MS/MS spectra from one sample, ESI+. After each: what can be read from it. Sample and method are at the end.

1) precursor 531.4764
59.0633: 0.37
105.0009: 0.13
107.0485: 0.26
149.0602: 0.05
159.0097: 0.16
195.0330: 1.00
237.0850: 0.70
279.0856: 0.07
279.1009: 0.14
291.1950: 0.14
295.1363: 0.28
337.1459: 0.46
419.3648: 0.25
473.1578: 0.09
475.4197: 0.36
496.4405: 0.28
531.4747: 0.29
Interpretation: Ion formula probably C35H63O3+. A better scan would help confirm this. It comes off at 498 s.

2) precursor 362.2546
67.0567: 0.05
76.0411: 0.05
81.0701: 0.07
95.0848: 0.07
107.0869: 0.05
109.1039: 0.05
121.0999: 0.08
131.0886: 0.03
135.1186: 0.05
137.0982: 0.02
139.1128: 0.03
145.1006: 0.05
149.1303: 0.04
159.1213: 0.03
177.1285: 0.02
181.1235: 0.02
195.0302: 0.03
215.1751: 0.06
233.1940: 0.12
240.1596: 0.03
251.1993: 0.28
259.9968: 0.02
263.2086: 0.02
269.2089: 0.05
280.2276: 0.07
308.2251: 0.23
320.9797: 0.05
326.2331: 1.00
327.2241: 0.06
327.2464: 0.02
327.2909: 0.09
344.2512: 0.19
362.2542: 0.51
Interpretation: Mass differences fit 2 H2O to 326.2331, 3 H2O to 308.2251. By mass alone: 81.0701 C6H9+. Candidate ion formulas, none certain: C18H36NO6+ (score 0.10, explains 40%). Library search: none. It comes off at 503 s.

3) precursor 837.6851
654.6146: 0.12
778.6077: 0.23 (C44H86NNaO6P+ (loss of C3H9N))
837.6806: 1.00 (C47H95N2NaO6P+ precursor)
Interpretation: Likely the lipid SM 42:1;O2 (C47H95N2O6P, [M+Na]+). It comes off at 504 s.

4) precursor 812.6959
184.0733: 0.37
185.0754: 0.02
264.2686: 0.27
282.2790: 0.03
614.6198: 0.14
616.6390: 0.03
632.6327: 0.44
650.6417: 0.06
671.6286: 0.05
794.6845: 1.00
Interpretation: Mass differences fit H2O to 794.6845, C6H12O6 to 632.6327. No formula scored well. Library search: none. It comes off at 509 s.

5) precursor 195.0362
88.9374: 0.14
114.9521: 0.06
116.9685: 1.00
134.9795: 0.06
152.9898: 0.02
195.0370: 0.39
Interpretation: Reads as inorganic or metal-containing ion. It comes off at 515 s.

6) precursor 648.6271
252.2672: 0.03
262.2526: 0.12 (C18H32N+)
264.2680: 0.27 (C18H34N+)
280.2643: 0.02
282.2787: 0.04
612.6081: 0.11 (C42H78NO+ (loss of 2 H2O))
630.6182: 1.00 (C42H80NO2+ (loss of H2O))
648.6258: 0.22 (C42H82NO3+ precursor)
Interpretation: Tentatively the lipid Cer 42:2;O2 (C42H81NO3, [M+H]+). It comes off at 516 s.

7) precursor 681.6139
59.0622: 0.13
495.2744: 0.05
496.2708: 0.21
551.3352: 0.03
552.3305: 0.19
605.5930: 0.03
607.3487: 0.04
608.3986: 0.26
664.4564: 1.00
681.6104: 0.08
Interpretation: The ion is C41H81N2O5+. Another ion of the same compound would help confirm this. Some main peaks are unassigned, so the spectrum may be mixed. It comes off at 516 s.

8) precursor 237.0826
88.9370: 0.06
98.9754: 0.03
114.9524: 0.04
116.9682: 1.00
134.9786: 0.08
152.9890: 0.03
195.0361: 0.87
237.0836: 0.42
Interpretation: Likely calcium adduct ion: CaC8H21O3S+. It comes off at 518 s.

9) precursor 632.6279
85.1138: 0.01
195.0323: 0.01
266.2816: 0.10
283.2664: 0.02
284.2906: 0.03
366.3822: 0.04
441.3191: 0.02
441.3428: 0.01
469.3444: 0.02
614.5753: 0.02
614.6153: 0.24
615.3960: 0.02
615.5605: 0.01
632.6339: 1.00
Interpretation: Ion formula probably C42H82NO2+. A better scan would help confirm this. It comes off at 523 s.

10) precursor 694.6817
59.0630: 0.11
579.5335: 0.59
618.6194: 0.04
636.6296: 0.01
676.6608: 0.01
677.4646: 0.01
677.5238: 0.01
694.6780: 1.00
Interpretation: Reads as inorganic or metal-containing ion. It comes off at 527 s.

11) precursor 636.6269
250.2532: 0.12 (C17H32N+)
252.2700: 0.02
264.2686: 0.27 (C18H34N+)
268.2639: 0.02
282.2785: 0.04 (C18H36NO+)
588.6091: 0.03
600.6086: 0.08 (C41H78NO+ (loss of 2 H2O))
618.6180: 1.00 (C41H80NO2+ (loss of H2O))
636.6296: 0.20 (C41H82NO3+ precursor)
Interpretation: Tentatively the lipid Cer 41:1;O2 (C41H81NO3, [M+H]+). It comes off at 529 s.

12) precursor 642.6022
341.3050: 0.26 (C21H41O3+)
607.5628: 1.00 (C39H75O4+ (loss of H2O + NH3))
642.6052: 0.13 (C39H80NO5+ precursor)
Interpretation: Ion formula probably C39H80NO5+. It comes off at 536 s.

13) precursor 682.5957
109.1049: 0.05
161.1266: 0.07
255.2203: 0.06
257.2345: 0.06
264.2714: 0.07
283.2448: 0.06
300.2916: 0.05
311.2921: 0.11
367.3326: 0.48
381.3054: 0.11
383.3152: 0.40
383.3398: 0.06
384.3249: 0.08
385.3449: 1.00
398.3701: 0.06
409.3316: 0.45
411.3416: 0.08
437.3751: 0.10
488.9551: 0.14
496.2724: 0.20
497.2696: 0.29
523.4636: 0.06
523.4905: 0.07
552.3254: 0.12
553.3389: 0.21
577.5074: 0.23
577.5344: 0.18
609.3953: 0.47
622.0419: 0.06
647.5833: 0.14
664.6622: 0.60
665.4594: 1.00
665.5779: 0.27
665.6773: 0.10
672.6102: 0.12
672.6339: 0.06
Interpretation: The ion is C41H80NO6+. A better scan would help confirm this. It comes off at 540 s.

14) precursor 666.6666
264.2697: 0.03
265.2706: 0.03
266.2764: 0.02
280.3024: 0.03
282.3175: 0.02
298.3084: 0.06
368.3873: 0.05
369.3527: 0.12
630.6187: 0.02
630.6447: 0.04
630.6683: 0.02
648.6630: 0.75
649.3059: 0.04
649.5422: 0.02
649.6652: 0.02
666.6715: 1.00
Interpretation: Ion formula probably C43H86NO3+. What was isolated is the M+2 isotope of that ion. It comes off at 553 s.

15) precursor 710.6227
59.0626: 0.03
183.1707: 0.02
195.0342: 0.01
253.0861: 0.01
265.2499: 0.01
314.2020: 0.01
326.2363: 0.02
369.3485: 0.02
371.3575: 0.01
411.3451: 0.25 (C25H47O4+)
437.3649: 0.12 (C27H49O4+)
439.3769: 0.14 (C27H51O4+)
439.4026: 0.02
453.3824: 0.01
465.3944: 0.10 (C29H53O4+)
467.4056: 0.03
493.4238: 0.39 (C31H57O4+)
495.4364: 0.01
521.4602: 0.13 (C33H61O4+)
523.4710: 0.03 (C33H63O4+)
549.4833: 0.10
577.5170: 0.06 (C37H69O4+)
647.6432: 0.02
653.1920: 0.02
653.2238: 0.01
668.2428: 0.02
669.2349: 0.24
675.4088: 0.01
675.4409: 0.04
675.6263: 0.01
692.6324: 0.01
692.6773: 0.03
693.4521: 0.04
693.6008: 0.02 (C43H81O6+ (loss of NH3))
693.6227: 0.01
710.6296: 1.00 (C43H84NO6+ precursor)
Interpretation: Ion formula probably C43H84NO6+. It comes off at 554 s.

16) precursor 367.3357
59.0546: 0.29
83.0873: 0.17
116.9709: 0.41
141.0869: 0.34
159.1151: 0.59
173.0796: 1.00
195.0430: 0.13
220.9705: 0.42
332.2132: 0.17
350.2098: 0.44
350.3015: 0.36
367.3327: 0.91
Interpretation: The ion is C27H43+. A better scan would help confirm this. It comes off at 555 s.

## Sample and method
Source: Homo sapiens
Sample: material: serum; clinical group: no significant arthralgia, stayed on therapy; method: positive mode; treatment: before aromatase inhibitor therapy; time: baseline
Data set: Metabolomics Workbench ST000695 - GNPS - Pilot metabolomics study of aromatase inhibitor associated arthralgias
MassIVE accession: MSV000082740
